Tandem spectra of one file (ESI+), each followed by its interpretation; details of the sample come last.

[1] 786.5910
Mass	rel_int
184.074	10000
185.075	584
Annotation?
Best ion formula, uncertain: C44H83NO8P+. The selected precursor is its M+2 isotope peak. Confidence 0.50. Elutes at 383 s.

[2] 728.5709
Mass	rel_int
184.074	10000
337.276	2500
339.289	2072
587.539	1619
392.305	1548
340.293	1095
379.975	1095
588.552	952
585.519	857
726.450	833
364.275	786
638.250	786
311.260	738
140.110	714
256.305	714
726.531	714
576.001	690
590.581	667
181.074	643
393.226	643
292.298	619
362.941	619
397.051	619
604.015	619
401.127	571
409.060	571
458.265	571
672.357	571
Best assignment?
Best ion formula, uncertain: C40H79N3O6P+. Confidence 0.58. Elutes at 387 s.
Annotated peaks: 458.265 C23H41NO6P+; 339.289 C21H39O3+; 292.298 C20H38N+; 184.074 C5H15NO4P+; 181.074 C5H14N2O3P+

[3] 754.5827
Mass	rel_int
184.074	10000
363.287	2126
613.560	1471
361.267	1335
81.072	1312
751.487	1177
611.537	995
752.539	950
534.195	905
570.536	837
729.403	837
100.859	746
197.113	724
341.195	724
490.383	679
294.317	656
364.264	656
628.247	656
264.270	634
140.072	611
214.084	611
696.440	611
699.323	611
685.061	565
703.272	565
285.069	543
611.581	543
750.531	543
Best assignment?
Precursor loses C2H8NO4P to 613.560. Low-mass fragments fit 140.072 C7H10NO2+. No confident formula. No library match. Elutes at 392 s.

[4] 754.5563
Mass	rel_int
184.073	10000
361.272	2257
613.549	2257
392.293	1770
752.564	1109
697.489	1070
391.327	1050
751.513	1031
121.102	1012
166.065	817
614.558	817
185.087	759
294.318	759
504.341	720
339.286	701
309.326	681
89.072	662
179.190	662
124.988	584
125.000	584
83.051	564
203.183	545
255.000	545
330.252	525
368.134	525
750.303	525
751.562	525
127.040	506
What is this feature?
Low-mass fragments fit 121.102 C9H13+, 89.072 C3H9N2O+. No confident formula. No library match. Elutes at 400 s.

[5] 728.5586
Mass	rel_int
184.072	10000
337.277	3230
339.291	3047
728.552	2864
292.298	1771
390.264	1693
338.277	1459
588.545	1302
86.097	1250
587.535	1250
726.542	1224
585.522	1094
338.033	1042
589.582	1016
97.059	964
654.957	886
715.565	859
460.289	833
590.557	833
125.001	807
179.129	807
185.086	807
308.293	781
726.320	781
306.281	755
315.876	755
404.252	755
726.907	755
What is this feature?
Best ion formula, uncertain: C41H79NO7P+. Likely class: Glycerophospholipids. Confidence 0.58. Elutes at 403 s.
Annotated peaks: 728.552 C41H79NO7P+ precursor; 588.545 C35H75NO3P+; 585.522 C39H69O3+; 390.264 C23H36NO4+; 339.291 C21H39O3+; 308.293 C20H38NO+; 306.281 C20H36NO+; 292.298 C20H38N+; 184.072 C5H15NO4P+; 179.129 C8H19O4+; 125.001 C2H6O4P+; 86.097 C5H12N+

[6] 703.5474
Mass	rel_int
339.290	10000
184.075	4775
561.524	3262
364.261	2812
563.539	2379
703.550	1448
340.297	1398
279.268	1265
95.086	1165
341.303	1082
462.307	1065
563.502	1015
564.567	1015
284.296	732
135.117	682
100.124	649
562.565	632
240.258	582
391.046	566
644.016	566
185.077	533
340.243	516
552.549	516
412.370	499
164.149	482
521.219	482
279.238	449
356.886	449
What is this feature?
Best ion formula, uncertain: C39H77NO7P+. The selected precursor is its M+1 isotope peak. Confidence 0.57. Elutes at 406 s.

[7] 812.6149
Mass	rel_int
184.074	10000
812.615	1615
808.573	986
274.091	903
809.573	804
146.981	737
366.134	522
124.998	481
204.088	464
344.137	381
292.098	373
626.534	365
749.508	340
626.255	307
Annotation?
Probably PC 38:3, C46H86NO8P, as [M+H]+. Confidence 0.81. Elutes at 414 s.
Annotated peaks: 812.615 C46H87NO8P+ precursor; 204.088 C8H14NO5+; 184.074 C5H15NO4P+

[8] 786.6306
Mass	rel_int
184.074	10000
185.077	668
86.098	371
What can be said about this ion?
C45H89NO7P+; most likely C45H88NO7P as [M+H]+. No structure assigned. Confidence 0.90. Elutes at 416 s.
Annotated peaks: 184.074 C5H15NO4P+

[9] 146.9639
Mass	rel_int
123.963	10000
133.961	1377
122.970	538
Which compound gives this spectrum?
Reads as inorganic or metal-containing ion. Confidence 0.80. Elutes at 615 s.

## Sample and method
Organism or sample type: Homo sapiens
Mass spectrometer: impact
Preparation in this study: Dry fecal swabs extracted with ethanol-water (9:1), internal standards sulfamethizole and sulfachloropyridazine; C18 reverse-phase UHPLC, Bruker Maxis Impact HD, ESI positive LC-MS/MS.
Sample: time: day 18; clinical group: healthy; material: feces; method: C18 reverse phase, ESI positive, Maxis Impact HD; extract: ethanol-water (9:1)
Study: Malawi Legume Study
